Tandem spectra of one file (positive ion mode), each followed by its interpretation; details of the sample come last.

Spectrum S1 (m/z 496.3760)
184.0730 100
104.1072 56 C5H14NO+
496.3770 39 C25H55NO6P+ precursor
124.9997 28 C2H6O4P+
494.3585 23
86.0958 10 C5H12N+
181.0242 9
155.0103 8 C3H8O5P+
185.0795 7
240.1008 5
126.0012 5
105.1110 3
Annotation: Likely the lipid LPC O-17:0 (C25H54NO6P, [M+H]+). RT = 452 s

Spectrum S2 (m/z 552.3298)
367.3215 100 C23H43O3+
184.0725 70
368.3252 25
173.0201 15 C3H10O6P+
155.0095 15 C3H8O5P+
380.3166 12 C23H42NO3+
506.3629 6
293.2845 6 C20H37O+
106.0499 6 C3H8NO3+
88.0391 5 C3H6NO2+
369.3253 5
98.9847 5 H4O4P+
104.1081 4
185.0771 3
447.2926 3
381.3184 3
109.1001 3
550.3859 3
137.1319 3
275.2731 2
124.9977 2
294.2881 2
Annotation: Tentatively the lipid LPS 20:1 (C26H50NO9P, [M+H]+). RT = 459 s

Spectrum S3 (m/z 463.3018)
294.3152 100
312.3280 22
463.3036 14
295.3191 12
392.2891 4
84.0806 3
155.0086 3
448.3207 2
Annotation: Best ion formula, uncertain: C25H44NaO6+. This ion alone may not settle the call. RT = 462 s

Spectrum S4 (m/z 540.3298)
355.3209 100 C22H43O3+
356.3253 23
184.0729 22
155.0104 14 C3H8O5P+
173.0213 12 C3H10O6P+
368.3166 12 C22H42NO3+
98.9836 5 H4O4P+
88.0391 5 C3H6NO2+
357.3285 5
281.2820 4
369.3195 3
106.0494 3
435.2833 3
538.3912 3
Annotation: Likely the lipid LPS 19:0 (C25H50NO9P, [M+H]+). RT = 470 s

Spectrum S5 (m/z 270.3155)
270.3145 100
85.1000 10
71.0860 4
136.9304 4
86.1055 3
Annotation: The ion is C18H40N+. A better scan would help confirm this. RT = 471 s

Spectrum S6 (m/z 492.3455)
320.3314 100 C22H42N+
338.3429 27
321.3344 26
355.3205 25 C22H43O3+
492.3458 13 C25H51NO6P+ precursor
155.0094 8 C3H8O5P+
339.3438 8
474.3355 7 C25H49NO5P+ (H2O lost)
418.3104 7
324.3284 5
322.3367 3
356.3276 3
419.3105 3
475.3335 3
98.9838 2
95.0865 2
Annotation: Likely the lipid LPE O-20:2 (C25H50NO6P, [M+H]+). RT = 474 s

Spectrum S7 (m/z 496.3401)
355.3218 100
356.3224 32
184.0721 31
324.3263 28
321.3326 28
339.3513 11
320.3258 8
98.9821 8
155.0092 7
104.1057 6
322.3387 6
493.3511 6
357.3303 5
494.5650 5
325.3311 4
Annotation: Best ion formula, uncertain: C24H51NO7P+. A better scan would help confirm this. RT = 476 s

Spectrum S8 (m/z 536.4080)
184.0733 100
104.1066 52 C5H14NO+
536.4073 34 C28H59NO6P+ precursor
534.3915 18
124.9997 15 C2H6O4P+
86.0968 8 C5H12N+
185.0743 5
240.0991 5 C8H19NO5P+
181.0250 5 C5H10O5P+
355.3220 4
520.3798 4
105.1096 3
258.1119 3
Annotation: Tentatively the lipid LPC O-20:1 (C28H58NO6P, [M+H]+). RT = 478 s

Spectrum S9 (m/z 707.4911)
707.4913 100 C35H72NaO12+ precursor
367.2823 77
368.2895 6
184.0734 5
396.2884 5
291.2346 4
247.2058 4 C17H27O+
Annotation: Best ion formula, uncertain: C35H72NaO12+. This ion alone may not settle the call. RT = 485 s

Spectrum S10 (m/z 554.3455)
369.3364 100 C23H45O3+
184.0729 53
370.3399 30
173.0200 11 C3H10O6P+
382.3328 11
155.0092 10 C3H8O5P+
552.4048 6
88.0387 5 C3H6NO2+
104.1069 4 C5H14NO+
98.9838 4 H4O4P+
449.3047 4
371.3429 4
185.0778 3
106.0506 2
295.2991 2
383.3339 2
124.9980 2
Annotation: Likely the lipid LPS 20:0 (C26H52NO9P, [M+H]+). RT = 491 s

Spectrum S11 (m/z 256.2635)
256.2645 100 C16H34NO+ precursor
88.0753 10 C4H10NO+
102.0918 8 C5H12NO+
116.1054 5
Annotation: [M+H]+ of C16H33NO; probably Palmitamide, CCCCCCCCCCCCCCCC(N)=O or a near isomer. Class: Fatty Acyls. RT = 501 s.
Possible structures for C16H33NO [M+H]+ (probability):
  Palmitamide, CCCCCCCCCCCCCCCC(N)=O, p=77%
  not listed, p=23%

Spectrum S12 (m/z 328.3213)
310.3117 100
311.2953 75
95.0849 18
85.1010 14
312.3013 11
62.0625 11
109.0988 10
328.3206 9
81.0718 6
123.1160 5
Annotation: The ion is C20H42NO2+. RT = 523 s

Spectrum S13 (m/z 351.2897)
351.2897 100 C22H39O3+ precursor
333.2796 33 C22H37O2+ (H2O lost)
167.1430 14 C11H19O+
179.1436 11 C12H19O+
107.0849 11 C8H11+
334.2814 9
305.2838 9 C21H37O+ (CH2O2 lost)
95.0852 9 C7H11+
109.1011 7 C8H13+
121.1007 7 C9H13+
149.1322 7 C11H17+
163.1471 5 C12H19+
277.2161 4 C18H29O2+ (C4H10O lost)
119.0865 4
109.0649 4 C7H9O+
81.0700 4 C6H9+
123.0812 4 C8H11O+
177.1641 4 C13H21+
111.0808 4 C7H11O+
181.1586 3 C12H21O+
281.2107 3 C17H29O3+ (C5H10 lost)
97.0636 3
Annotation: Tentatively 3,4-Dimethyl-5-pentyl-2-furanundecanoic acid, CCCCCc1oc(CCCCCCCCCCC(=O)O)c(C)c1C or a related isomer (C22H38O3, [M+H]+). RT = 553 s.
Possible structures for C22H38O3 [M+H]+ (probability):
  3,4-Dimethyl-5-pentyl-2-furanundecanoic acid, CCCCCc1oc(CCCCCCCCCCC(=O)O)c(C)c1C, p=41%
  11-(5-hexyl-4-methylfuran-2-yl)undecanoic acid, CCCCCCc1oc(CCCCCCCCCCC(=O)O)cc1C, p=4%
  not listed, p=55%

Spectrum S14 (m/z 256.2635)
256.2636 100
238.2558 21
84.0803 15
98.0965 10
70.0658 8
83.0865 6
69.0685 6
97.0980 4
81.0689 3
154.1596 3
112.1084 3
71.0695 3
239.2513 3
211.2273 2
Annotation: The ion is C16H34NO+. A better scan would help confirm this. RT = 556 s

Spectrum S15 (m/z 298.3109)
298.3108 100 C19H40NO+ precursor
256.2620 16 C16H34NO+ (C3H6 lost)
102.0903 4 C5H12NO+
116.1064 4 C6H14NO+
257.2672 3
186.1852 3 C11H24NO+
Annotation: Tentatively N-ethylheptadecanamide, CCCCCCCCCCCCCCCCC(=O)NCC or a related isomer (C19H39NO, [M+H]+). RT = 557 s

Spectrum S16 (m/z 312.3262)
312.3264 100 C20H42NO+ precursor
88.0762 12 C4H10NO+
89.0790 1
Annotation: The ion is C20H42NO+. RT = 564 s

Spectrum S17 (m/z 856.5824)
184.0728 100
856.5847 25 C48H84NNaO8P+ precursor
673.5187 23
797.5120 18
146.9817 10 C2H5NaO4P+
674.5228 10
798.5143 8
185.0746 4
651.5384 4
86.0962 4
799.5235 3
207.9971 2
Annotation: Best ion formula, uncertain: C48H84NNaO8P+. A better scan would help confirm this. RT = 573 s

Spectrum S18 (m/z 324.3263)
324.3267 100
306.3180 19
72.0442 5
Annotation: C21H42NO+; most likely C21H41NO as [M+H]+. No structure assigned. RT = 576 s

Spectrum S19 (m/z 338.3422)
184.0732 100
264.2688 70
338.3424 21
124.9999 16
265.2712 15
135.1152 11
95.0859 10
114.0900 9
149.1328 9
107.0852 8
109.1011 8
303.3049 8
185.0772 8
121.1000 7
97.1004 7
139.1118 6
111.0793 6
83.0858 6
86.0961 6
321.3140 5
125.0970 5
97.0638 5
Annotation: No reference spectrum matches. No confident formula. Low-mass fragments fit 139.1118 C9H15O+, 109.1011 C8H13+, 107.0852 C8H11+, 97.1004 C7H13+, 95.0859 C7H11+, 86.0961 C5H12N+, 83.0858 C6H11+. RT = 584 s

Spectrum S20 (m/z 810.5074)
184.0731 100
669.4896 20 C45H65O4+
670.4922 11
185.0751 6
385.2733 6 C25H37O3+
131.0860 2
Annotation: Best ion formula, uncertain: C47H73NO8P+. RT = 587 s

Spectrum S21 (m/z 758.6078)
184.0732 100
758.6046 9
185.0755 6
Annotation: C43H85NO7P+; most likely C43H84NO7P as [M+H]+. No structure assigned. RT = 596 s

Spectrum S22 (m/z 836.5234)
184.0733 100
695.5039 23 C47H67O4+
696.5078 12
834.6011 11
185.0761 6
697.5093 3
Annotation: Best ion formula, uncertain: C49H75NO8P+. Class: Glycerophospholipids. RT = 599 s

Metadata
Source given for the study: food metagenome
Mass spectrometer: maXis
Sample: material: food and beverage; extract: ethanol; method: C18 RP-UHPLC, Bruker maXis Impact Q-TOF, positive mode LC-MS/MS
Title: Global Foodomics dataset 3500
Repository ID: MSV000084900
